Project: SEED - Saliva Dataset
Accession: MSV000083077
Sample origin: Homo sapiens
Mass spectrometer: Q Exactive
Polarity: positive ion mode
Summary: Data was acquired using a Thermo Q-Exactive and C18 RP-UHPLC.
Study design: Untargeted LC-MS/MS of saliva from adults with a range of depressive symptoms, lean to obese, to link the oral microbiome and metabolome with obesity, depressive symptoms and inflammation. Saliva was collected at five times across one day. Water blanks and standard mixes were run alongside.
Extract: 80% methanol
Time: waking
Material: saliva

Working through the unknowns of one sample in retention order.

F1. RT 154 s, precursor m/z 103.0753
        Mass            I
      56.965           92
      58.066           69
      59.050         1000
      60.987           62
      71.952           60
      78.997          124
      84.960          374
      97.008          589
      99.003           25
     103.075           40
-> Ion formula C5H11O2+; adduct and structure open. Much of the strong signal is not assigned to this ion.

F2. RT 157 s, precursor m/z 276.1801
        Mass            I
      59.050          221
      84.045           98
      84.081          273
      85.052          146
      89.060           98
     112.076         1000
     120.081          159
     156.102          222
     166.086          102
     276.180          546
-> C13H26NO5+; most likely C13H25NO5 as [M+H]+. No structure assigned. (p = 0.81).
Assigned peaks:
- m/z 59.050 C3H7O+
- m/z 84.045 C4H6NO+
- m/z 84.081 C5H10N+
- m/z 89.060 C4H9O2+
- m/z 112.076 C6H10NO+
- m/z 120.081 C8H10N+
- m/z 156.102 C8H14NO2+
- m/z 276.180 C13H26NO5+ precursor
Ranked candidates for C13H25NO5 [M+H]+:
- 2-[2-(2-methoxyethoxy)ethoxy]ethyl piperidine-4-carboxylate, COCCOCCOCCOC(=O)C1CCNCC1 (0.14)
- COCCOCCOCCOC(=O)C1CCCNC1 (0.05)
- something else (0.81)

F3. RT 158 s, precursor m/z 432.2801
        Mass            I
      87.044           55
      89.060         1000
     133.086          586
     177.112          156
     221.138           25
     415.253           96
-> Likely Nonaethylene glycol, OCCOCCOCCOCCOCCOCCOCCOCCOCCO (C18H38O10, [M+NH4]+). (p = 0.88).
Assigned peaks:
- m/z 87.044 C4H7O2+
- m/z 89.060 C4H9O2+ (*CCOCCO)
- m/z 133.086 C6H13O3+ (*CCOCCOCCO)
- m/z 177.112 C8H17O4+ (*CCOCCOCCOCCO)
- m/z 415.253 C18H39O10+ loss of NH3
Ranked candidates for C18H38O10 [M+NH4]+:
- Nonaethylene glycol, OCCOCCOCCOCCOCCOCCOCCOCCOCCO (0.88)
- something else (0.12)
